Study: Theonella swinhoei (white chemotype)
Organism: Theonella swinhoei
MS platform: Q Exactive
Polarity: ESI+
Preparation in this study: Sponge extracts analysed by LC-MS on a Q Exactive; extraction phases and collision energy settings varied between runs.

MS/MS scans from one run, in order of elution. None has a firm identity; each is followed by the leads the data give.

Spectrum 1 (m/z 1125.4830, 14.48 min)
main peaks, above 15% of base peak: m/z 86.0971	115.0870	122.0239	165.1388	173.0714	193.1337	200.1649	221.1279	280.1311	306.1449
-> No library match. No formula scored well. Small ions: 165.1388 C10H17N2+, 115.0870 C5H11N2O+, 86.0971 C5H12N+. Commonly read as 86.0971 (leucine or isoleucine immonium), though other structures fit.

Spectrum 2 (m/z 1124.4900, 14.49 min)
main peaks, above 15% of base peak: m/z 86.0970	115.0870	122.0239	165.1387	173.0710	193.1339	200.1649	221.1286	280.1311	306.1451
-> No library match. No formula scored well. Small ions: 165.1387 C10H17N2+, 115.0870 C5H11N2O+, 86.0970 C5H12N+. Commonly read as 86.0970 (leucine or isoleucine immonium), though other structures fit.

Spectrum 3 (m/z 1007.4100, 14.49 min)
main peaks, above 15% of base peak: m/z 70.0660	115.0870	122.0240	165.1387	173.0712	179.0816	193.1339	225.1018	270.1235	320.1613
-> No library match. No formula scored well. Small ions: 165.1387 C10H17N2+, 115.0870 C5H11N2O+, 70.0660 C4H8N+. Commonly read as 70.0660 (proline immonium), though other structures fit.

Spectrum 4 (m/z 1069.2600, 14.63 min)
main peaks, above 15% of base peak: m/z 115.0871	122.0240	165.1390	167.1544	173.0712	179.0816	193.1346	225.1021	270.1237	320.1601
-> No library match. No formula scored well. Small ions: 167.1544 C10H19N2+, 165.1390 C10H17N2+, 115.0871 C5H11N2O+.

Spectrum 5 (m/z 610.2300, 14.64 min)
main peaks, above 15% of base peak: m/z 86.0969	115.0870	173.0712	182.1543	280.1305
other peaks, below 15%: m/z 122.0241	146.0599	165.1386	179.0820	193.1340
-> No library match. No formula scored well. Small ions: 165.1386 C10H17N2+, 115.0870 C5H11N2O+, 86.0969 C5H12N+. Commonly read as 86.0969 (leucine or isoleucine immonium), though other structures fit.

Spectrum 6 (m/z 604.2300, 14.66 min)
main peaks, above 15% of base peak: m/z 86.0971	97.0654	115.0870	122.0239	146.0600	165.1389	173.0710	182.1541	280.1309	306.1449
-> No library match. No formula scored well. Small ions: 165.1389 C10H17N2+, 115.0870 C5H11N2O+, 97.0654 C6H9O+, 86.0971 C5H12N+. Commonly read as 86.0971 (leucine or isoleucine immonium), though other structures fit.

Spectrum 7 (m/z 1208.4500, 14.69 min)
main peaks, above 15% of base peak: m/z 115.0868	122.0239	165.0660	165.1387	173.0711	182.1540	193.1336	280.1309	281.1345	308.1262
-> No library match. No formula scored well. Small ions: 165.1387 C10H17N2+, 115.0868 C5H11N2O+.

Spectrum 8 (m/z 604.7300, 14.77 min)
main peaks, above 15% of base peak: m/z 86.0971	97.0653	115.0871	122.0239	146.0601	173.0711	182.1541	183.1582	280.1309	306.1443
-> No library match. No formula scored well. Small ions: 115.0871 C5H11N2O+, 97.0653 C6H9O+, 86.0971 C5H12N+. Commonly read as 86.0971 (leucine or isoleucine immonium), though other structures fit.

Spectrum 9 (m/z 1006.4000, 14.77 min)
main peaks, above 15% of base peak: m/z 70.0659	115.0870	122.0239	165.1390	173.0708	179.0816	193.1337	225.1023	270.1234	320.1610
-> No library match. No formula scored well. Small ions: 165.1390 C10H17N2+, 115.0870 C5H11N2O+, 70.0659 C4H8N+. Commonly read as 70.0659 (proline immonium), though other structures fit.

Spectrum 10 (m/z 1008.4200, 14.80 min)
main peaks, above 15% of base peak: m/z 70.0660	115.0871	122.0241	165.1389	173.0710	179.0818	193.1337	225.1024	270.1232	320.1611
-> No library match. No formula scored well. Small ions: 165.1389 C10H17N2+, 115.0871 C5H11N2O+, 70.0660 C4H8N+. Commonly read as 70.0660 (proline immonium), though other structures fit.

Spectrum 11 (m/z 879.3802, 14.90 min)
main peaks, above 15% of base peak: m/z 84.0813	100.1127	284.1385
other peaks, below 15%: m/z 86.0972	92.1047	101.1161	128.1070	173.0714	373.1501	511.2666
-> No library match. No formula scored well. Small ions: 100.1127 C6H14N+, 86.0972 C5H12N+, 84.0813 C5H10N+. Commonly read as 84.0813 (lysine or pipecolate immonium), though other structures fit.

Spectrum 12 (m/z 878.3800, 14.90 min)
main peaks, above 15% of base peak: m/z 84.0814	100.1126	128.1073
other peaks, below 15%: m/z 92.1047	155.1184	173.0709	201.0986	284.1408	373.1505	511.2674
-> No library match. No formula scored well. Small ions: 155.1184 C8H15N2O+, 128.1073 C7H14NO+, 100.1126 C6H14N+, 84.0814 C5H10N+. Commonly read as 84.0814 (lysine or pipecolate immonium), though other structures fit.

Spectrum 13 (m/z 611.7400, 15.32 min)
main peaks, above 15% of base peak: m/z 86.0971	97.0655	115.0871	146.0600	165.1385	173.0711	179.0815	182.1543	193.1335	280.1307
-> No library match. No formula scored well. Small ions: 115.0871 C5H11N2O+, 97.0655 C6H9O+, 86.0971 C5H12N+. Commonly read as 86.0971 (leucine or isoleucine immonium), though other structures fit.

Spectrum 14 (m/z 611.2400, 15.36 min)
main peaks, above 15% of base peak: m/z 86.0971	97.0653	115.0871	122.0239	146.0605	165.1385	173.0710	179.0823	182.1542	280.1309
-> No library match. No formula scored well. Small ions: 115.0871 C5H11N2O+, 97.0653 C6H9O+, 86.0971 C5H12N+. Commonly read as 86.0971 (leucine or isoleucine immonium), though other structures fit.

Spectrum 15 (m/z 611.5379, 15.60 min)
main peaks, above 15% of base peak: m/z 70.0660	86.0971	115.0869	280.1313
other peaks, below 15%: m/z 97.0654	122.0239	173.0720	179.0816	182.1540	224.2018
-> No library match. Ranked ion formulas (unconfirmed): C36H71N2O5+, score 0.20. Small ions: 115.0869 C5H11N2O+, 97.0654 C6H9O+, 86.0971 C5H12N+, 70.0660 C4H8N+. Commonly read as 86.0971 (leucine or isoleucine immonium), 70.0660 (proline immonium), though other structures fit.

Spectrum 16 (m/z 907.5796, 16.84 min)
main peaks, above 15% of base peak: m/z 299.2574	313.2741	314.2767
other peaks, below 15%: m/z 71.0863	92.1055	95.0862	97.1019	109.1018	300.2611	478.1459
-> A weak lead: LPE 16:0, C21H44NO7P, [2M+H]+. Another ion of the same compound would help confirm this. (p = 0.57).
Peaks: 71.0863 = C5H11+; 95.0862 = C7H11+; 97.1019 = C7H13+; 109.1018 = C8H13+; 313.2741 = C19H37O3+

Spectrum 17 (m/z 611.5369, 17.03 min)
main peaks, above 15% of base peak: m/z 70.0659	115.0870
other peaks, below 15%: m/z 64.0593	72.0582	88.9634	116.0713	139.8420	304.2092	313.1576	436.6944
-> Ion formula probably C36H71N2O5+. (p = 0.69).
Peaks: 70.0659 = C4H8N+; 115.0870 = C5H11N2O+; 116.0713 = C5H10NO2+

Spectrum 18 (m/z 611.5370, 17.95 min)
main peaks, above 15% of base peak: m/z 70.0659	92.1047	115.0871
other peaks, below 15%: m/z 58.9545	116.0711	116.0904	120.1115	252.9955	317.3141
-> Ion formula probably C36H71N2O5+. (p = 0.69).
Peaks: 70.0659 = C4H8N+; 115.0871 = C5H11N2O+; 116.0711 = C5H10NO2+

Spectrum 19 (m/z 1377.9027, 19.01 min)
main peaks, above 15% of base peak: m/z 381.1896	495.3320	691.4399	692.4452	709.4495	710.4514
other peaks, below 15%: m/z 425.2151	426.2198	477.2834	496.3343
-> Ion formula probably C74H130NaO21+. Another ion of the same compound would help confirm this. Much of the strong signal is not assigned to this ion.

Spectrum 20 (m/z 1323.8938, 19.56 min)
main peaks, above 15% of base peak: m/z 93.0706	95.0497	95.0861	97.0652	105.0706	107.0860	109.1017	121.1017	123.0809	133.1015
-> Ion formula probably C73H127O20+. Another ion of the same compound would help confirm this. (p = 0.71).
Peaks: 93.0706 = C7H9+; 95.0497 = C6H7O+; 95.0861 = C7H11+; 97.0652 = C6H9O+; 105.0706 = C8H9+; 107.0860 = C8H11+; 109.1017 = C8H13+; 121.1017 = C9H13+; 123.0809 = C8H11O+; 133.1015 = C10H13+

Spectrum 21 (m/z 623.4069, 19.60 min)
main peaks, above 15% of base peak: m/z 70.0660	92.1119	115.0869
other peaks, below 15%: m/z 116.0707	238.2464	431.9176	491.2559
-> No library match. No formula scored well. Small ions: 116.0707 C5H10NO2+, 115.0869 C5H11N2O+, 70.0660 C4H8N+. Commonly read as 70.0660 (proline immonium), though other structures fit.

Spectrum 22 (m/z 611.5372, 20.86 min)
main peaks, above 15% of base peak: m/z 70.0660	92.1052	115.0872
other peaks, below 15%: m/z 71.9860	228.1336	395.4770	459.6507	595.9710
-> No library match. Ranked ion formulas (unconfirmed): C36H71N2O5+, score 0.11. Small ions: 115.0872 C5H11N2O+, 70.0660 C4H8N+. Commonly read as 70.0660 (proline immonium), though other structures fit.

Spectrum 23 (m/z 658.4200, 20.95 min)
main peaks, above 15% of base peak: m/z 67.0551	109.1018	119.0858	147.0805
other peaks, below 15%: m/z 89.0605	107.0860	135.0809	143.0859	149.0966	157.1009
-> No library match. No formula scored well. Small ions: 149.0966 C10H13O+, 143.0859 C11H11+, 135.0809 C9H11O+, 119.0858 C9H11+, 109.1018 C8H13+, 107.0860 C8H11+, 89.0605 C4H9O2+, 67.0551 C5H7+.

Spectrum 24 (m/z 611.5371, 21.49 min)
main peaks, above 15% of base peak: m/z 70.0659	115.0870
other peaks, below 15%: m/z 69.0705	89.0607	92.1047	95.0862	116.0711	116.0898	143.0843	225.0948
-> Ion formula probably C36H71N2O5+. (p = 0.69).
Peaks: 70.0659 = C4H8N+; 115.0870 = C5H11N2O+; 116.0711 = C5H10NO2+

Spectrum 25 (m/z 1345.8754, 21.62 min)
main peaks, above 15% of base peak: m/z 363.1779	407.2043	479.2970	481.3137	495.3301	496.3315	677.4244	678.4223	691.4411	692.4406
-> Ion C73H126NaO20+, likely [M+Na]+ of C73H126O20; structure open.
